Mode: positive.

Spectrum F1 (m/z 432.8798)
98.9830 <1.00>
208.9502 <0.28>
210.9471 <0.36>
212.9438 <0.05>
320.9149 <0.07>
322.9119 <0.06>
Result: Reads as inorganic or metal-containing ion. Eluted at 75.5 min.

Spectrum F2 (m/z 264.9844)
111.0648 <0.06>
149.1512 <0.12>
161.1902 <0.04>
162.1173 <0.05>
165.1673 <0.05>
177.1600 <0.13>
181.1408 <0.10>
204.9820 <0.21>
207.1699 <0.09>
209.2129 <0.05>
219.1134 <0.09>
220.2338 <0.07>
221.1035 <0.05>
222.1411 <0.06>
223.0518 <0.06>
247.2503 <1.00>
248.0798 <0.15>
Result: Reads as inorganic or metal-containing ion. This scan alone may not settle the call. Eluted at 76.0 min.

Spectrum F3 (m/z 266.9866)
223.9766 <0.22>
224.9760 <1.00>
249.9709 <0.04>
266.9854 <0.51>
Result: Reads as inorganic or metal-containing ion. Eluted at 76.0 min.

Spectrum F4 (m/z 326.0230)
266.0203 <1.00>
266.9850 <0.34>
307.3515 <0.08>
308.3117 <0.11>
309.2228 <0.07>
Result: Reads as inorganic or metal-containing ion. This scan alone may not settle the call. Eluted at 76.2 min.

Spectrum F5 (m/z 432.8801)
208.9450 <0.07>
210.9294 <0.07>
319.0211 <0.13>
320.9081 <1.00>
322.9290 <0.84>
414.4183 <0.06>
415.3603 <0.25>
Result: Reads as inorganic or metal-containing ion. Eluted at 76.5 min.

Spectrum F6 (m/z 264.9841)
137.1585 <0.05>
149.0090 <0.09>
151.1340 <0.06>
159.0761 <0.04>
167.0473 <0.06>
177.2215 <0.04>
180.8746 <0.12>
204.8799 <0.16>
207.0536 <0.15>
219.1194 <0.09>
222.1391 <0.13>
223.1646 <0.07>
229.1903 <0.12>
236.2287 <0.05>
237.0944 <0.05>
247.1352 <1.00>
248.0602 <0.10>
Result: Reads as inorganic or metal-containing ion. This scan alone may not settle the call. Eluted at 77.0 min.

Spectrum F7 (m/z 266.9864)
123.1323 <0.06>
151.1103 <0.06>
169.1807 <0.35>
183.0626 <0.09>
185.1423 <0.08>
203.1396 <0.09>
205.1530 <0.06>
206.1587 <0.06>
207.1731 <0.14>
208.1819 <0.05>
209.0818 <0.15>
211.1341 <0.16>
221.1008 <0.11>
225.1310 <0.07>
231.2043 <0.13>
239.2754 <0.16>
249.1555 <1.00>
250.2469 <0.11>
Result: Reads as inorganic or metal-containing ion. This scan alone may not settle the call. Eluted at 77.1 min.

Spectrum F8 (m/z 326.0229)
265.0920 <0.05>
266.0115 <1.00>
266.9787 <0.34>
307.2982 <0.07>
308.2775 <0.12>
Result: Reads as inorganic or metal-containing ion. This scan alone may not settle the call. Eluted at 77.2 min.

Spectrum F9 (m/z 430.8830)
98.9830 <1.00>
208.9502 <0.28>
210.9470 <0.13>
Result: Reads as inorganic or metal-containing ion. Eluted at 77.4 min.

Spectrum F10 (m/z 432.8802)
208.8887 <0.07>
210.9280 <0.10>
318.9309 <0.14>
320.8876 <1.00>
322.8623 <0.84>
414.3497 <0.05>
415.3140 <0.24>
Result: Reads as inorganic or metal-containing ion. This scan alone may not settle the call. Eluted at 77.5 min.

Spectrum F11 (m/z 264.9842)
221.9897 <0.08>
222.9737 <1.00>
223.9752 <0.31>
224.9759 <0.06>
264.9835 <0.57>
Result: Reads as inorganic or metal-containing ion. Eluted at 78.0 min.

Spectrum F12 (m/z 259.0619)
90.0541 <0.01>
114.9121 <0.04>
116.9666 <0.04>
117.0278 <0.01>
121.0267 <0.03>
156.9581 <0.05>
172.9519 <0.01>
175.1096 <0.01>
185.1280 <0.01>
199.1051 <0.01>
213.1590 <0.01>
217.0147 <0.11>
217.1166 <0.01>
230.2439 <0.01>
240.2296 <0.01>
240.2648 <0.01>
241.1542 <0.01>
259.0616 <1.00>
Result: Mass differences fit C3H6 to 217.0147. Eluted at 78.1 min.

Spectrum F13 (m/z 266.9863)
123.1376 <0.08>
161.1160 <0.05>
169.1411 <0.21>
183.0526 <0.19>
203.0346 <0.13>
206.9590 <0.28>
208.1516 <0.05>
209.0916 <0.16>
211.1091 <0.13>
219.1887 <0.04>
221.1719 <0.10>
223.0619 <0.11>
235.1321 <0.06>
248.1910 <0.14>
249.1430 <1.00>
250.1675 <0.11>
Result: Reads as inorganic or metal-containing ion. This scan alone may not settle the call. Eluted at 78.1 min.

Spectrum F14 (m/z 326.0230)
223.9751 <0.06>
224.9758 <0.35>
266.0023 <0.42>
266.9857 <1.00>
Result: Reads as inorganic or metal-containing ion. Eluted at 78.3 min.

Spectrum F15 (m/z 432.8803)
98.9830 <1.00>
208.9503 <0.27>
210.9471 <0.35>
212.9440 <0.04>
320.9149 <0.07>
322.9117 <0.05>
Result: Reads as inorganic or metal-containing ion. Eluted at 78.5 min.

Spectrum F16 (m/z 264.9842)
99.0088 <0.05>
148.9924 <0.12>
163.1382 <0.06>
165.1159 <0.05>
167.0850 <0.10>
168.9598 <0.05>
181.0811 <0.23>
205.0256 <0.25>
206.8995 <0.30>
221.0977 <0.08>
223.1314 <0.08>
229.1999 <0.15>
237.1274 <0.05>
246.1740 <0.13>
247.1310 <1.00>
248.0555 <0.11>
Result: Reads as inorganic or metal-containing ion. This scan alone may not settle the call. Eluted at 79.1 min.

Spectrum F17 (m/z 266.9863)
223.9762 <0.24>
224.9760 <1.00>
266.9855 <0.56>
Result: Reads as inorganic or metal-containing ion. Eluted at 79.2 min.

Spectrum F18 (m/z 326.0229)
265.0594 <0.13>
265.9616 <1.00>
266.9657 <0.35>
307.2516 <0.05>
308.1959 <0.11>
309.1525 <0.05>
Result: Reads as inorganic or metal-containing ion. This scan alone may not settle the call. Eluted at 79.3 min.

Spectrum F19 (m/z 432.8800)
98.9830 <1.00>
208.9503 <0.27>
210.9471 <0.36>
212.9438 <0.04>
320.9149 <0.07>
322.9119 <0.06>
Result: Reads as inorganic or metal-containing ion. Eluted at 79.6 min.

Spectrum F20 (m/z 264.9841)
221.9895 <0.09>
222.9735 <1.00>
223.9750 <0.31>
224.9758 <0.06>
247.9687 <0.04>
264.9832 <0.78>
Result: Reads as inorganic or metal-containing ion. Eluted at 80.1 min.

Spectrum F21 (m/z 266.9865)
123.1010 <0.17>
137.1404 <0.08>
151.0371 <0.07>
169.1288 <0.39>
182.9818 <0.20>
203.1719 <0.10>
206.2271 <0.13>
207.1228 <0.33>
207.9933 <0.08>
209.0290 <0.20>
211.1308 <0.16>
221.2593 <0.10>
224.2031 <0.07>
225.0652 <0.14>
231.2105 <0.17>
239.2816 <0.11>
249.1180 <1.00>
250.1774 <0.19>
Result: Reads as inorganic or metal-containing ion. This scan alone may not settle the call. Eluted at 80.2 min.

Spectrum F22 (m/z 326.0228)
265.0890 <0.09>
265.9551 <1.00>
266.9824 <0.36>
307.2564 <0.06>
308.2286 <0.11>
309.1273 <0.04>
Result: Reads as inorganic or metal-containing ion. This scan alone may not settle the call. Eluted at 80.3 min.

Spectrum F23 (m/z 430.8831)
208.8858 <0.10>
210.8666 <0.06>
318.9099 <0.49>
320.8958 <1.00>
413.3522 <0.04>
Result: Reads as inorganic or metal-containing ion. This scan alone may not settle the call. Eluted at 80.5 min.

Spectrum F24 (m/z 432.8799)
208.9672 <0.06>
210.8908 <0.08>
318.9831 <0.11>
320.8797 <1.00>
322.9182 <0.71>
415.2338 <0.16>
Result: Reads as inorganic or metal-containing ion. This scan alone may not settle the call. Eluted at 80.6 min.

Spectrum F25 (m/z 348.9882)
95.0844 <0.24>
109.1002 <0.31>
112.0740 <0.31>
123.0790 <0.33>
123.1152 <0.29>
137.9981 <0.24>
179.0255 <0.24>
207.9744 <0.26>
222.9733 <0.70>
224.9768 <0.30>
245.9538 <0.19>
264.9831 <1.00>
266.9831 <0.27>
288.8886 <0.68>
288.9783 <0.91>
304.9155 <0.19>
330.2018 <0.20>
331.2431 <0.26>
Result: Reads as inorganic or metal-containing ion. Eluted at 80.8 min.

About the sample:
Sample origin: Homo sapiens
Instrument: LTQ Orbitrap Velos
Study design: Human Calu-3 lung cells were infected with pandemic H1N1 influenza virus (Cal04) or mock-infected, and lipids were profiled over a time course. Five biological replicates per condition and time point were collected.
This injection: treatment: pandemic H1N1 influenza virus (Cal04); method: lipidomics LC-MS/MS, positive mode, C18 column, LTQ Orbitrap Velos; extract: MPLEx chloroform/methanol, organic phase (lipids); time: 0 h; strain: Calu-3; material: cultured lung cells, lipid extract
Project: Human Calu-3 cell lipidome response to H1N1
